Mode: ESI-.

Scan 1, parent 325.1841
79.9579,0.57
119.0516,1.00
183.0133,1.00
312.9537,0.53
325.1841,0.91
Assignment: Likely formula C18H30O3S ([M-H]-, ion C18H29O3S-). A better scan would help confirm this. Confidence 0.72. Retention time: 1905 s. CE 53.
Peaks: 325.1841 C18H29O3S- precursor; 183.0133 C8H7O3S- (C10H22 lost)
Structure candidates for C18H30O3S [M-H]-, most likely first: 4-dodecan-3-ylbenzenesulfonic acid, CCCCCCCCCC(CC)c1ccc(S(=O)(=O)O)cc1: 6%; 4-dodecan-5-ylbenzenesulfonic acid, CCCCCCCC(CCCC)c1ccc(S(=O)(=O)O)cc1: 3%; 4-dodecan-2-ylbenzenesulfonic acid, CCCCCCCCCCC(C)c1ccc(S(=O)(=O)O)cc1: 3%; 4-dodecan-4-ylbenzenesulfonic acid, CCCCCCCCC(CCC)c1ccc(S(=O)(=O)O)cc1: 3%; 4-dodecan-6-ylbenzenesulfonic acid, CCCCCCC(CCCCC)c1ccc(S(=O)(=O)O)cc1: 3%; none of these: 82%

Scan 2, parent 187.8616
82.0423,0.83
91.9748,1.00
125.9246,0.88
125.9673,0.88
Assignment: Likely inorganic or metal-containing ion. Confidence 0.65. Retention time: 1905 s. CE 53.

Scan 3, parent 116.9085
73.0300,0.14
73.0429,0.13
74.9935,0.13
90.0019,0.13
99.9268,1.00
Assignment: Likely inorganic or metal-containing ion. A better scan would help confirm this. Confidence 0.78. The spectrum may be mixed. Retention time: 1911 s. CE 53.

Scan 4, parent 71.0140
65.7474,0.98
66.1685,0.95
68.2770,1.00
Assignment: Ion formula probably C3H3O2-. Another ion of the same compound would help confirm this. Much of the strong signal is not assigned to this ion. Retention time: 1912 s. CE 53.

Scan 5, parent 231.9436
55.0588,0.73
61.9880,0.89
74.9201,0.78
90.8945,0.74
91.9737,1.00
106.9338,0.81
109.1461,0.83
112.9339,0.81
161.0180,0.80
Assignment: Likely inorganic or metal-containing ion. Confidence 0.65. The spectrum may be mixed. Retention time: 1912 s. CE 53.

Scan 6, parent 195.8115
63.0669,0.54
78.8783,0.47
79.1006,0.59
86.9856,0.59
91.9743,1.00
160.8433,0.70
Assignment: Likely inorganic or metal-containing ion. Confidence 0.65. Retention time: 1915 s. CE 53.

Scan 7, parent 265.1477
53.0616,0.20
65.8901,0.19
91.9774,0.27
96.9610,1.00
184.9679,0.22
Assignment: Ion formula probably C12H25O4S-. Confidence 0.51. Retention time: 1916 s. CE 53.
Peaks: 96.9610 HO4S- (C12H24 lost)
Structure candidates for C12H26O4S [M-H]-, most likely first: Dodecyl sulfate, CCCCCCCCCCCCOS(=O)(=O)O: 30%; none of these: 70%

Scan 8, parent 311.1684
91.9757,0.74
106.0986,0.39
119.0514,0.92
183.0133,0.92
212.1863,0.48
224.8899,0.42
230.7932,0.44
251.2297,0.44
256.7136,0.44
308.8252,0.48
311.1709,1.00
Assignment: Composition C17H27O3S-; not identified further. A better scan would help confirm this. Much of the strong signal is not assigned to this ion. Retention time: 1916 s. CE 53.

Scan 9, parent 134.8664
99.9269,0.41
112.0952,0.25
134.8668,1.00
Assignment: Likely inorganic or metal-containing ion. A better scan would help confirm this. Confidence 0.67. The spectrum may be mixed. Retention time: 1919 s. CE 53.

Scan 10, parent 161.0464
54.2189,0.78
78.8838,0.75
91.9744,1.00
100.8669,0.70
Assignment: Ion formula probably C7H5N4O-. A better scan would help confirm this. Much of the strong signal is not assigned to this ion. The spectrum may be mixed. Retention time: 1923 s. CE 53.

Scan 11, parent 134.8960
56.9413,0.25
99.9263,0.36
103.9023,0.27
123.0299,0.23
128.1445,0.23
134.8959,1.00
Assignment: Likely inorganic or metal-containing ion. Confidence 0.65. The spectrum may be mixed. Retention time: 1929 s. CE 53.

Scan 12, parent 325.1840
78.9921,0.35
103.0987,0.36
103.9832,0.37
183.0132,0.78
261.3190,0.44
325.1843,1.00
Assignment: Ion formula probably C18H29O3S-. A better scan would help confirm this. Retention time: 1929 s. CE 53.

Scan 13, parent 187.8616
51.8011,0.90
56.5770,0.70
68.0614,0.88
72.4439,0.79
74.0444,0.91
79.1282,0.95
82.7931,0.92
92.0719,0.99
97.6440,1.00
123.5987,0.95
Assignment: Likely inorganic or metal-containing ion. A better scan would help confirm this. Confidence 0.78. Retention time: 1929 s. CE 53.

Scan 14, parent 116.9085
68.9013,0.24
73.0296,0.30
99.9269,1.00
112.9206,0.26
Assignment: Likely inorganic or metal-containing ion. Confidence 0.80. The spectrum may be mixed. Retention time: 1936 s. CE 53.

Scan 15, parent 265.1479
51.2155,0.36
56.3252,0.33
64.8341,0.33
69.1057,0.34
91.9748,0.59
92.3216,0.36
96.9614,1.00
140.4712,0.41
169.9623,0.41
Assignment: Ion formula probably C12H25O4S-. A better scan would help confirm this. Much of the strong signal is not assigned to this ion. Retention time: 1940 s. CE 53.

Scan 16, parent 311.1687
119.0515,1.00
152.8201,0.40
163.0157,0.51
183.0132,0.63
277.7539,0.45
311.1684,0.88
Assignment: [M-H]- of C17H28O3S; probably C11-LAS, CCCCCCC(CCCC)c1ccc(S(=O)(=O)O)cc1 or a near isomer. Class: Benzene and substituted derivatives. A better scan would help confirm this. Confidence 0.79. Retention time: 1940 s. CE 53.
Peaks: 311.1684 C17H27O3S- precursor; 183.0132 C8H7O3S- (C9H20 lost); 119.0515 C8H7O- (C9H20O2S lost)
Structure candidates for C17H28O3S [M-H]-, most likely first: 4-undecan-3-ylbenzenesulfonic acid, CCCCCCCCC(CC)c1ccc(S(=O)(=O)O)cc1: 9%; C11-LAS, CCCCCCC(CCCC)c1ccc(S(=O)(=O)O)cc1: 6%; 4-undecan-6-ylbenzenesulfonic acid, CCCCCC(CCCCC)c1ccc(S(=O)(=O)O)cc1: 4%; 4-undecan-2-ylbenzenesulfonic acid, CCCCCCCCCC(C)c1ccc(S(=O)(=O)O)cc1: 3%; none of these: 78%

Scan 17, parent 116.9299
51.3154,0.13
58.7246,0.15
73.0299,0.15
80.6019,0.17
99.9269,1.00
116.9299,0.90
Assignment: Likely inorganic or metal-containing ion. A better scan would help confirm this. Confidence 0.78. The spectrum may be mixed. Retention time: 1947 s. CE 53.

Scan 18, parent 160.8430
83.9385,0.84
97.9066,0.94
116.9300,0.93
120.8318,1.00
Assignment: Likely inorganic or metal-containing ion. Confidence 0.65. Retention time: 1947 s. CE 53.

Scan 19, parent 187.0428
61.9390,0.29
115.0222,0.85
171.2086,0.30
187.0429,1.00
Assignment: Ion formula probably C8H11O3S-. Confidence 0.59. Retention time: 1947 s. CE 53.
Peaks: 187.0429 C8H11O3S- precursor; 115.0222 C5H7OS- (C3H4O2 lost)

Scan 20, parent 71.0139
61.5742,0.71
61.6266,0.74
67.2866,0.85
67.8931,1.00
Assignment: Ion formula probably C3H3O2-. Another ion of the same compound would help confirm this. Much of the strong signal is not assigned to this ion. Retention time: 1947 s. CE 53.

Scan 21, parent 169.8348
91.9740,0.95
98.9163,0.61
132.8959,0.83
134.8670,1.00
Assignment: Likely inorganic or metal-containing ion. Confidence 0.65. Retention time: 1951 s. CE 53.

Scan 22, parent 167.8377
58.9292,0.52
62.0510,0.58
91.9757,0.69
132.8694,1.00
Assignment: Likely inorganic or metal-containing ion. Confidence 0.65. Retention time: 1951 s. CE 53.

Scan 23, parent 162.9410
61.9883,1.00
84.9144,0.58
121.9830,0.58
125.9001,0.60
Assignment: Likely inorganic or metal-containing ion. Confidence 0.65. The spectrum may be mixed. Retention time: 1951 s. CE 53.

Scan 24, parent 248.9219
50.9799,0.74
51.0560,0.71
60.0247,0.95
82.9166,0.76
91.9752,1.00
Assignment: Likely inorganic or metal-containing ion. Confidence 0.65. Retention time: 1951 s. CE 53.

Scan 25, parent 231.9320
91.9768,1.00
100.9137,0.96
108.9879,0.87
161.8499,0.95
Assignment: Likely inorganic or metal-containing ion. Confidence 0.65. The spectrum may be mixed. Retention time: 1951 s. CE 53.

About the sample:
Organism or sample type: Rattus norvegicus
Acquired on: Thermo Q Exactive Orbitrap
Treatment: fluoxetine
Health: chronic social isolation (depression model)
Material: serum
Time: 3 weeks treatment
Dose: 15 mg/kg/day
This injection: group: Chronic social isolation
Study: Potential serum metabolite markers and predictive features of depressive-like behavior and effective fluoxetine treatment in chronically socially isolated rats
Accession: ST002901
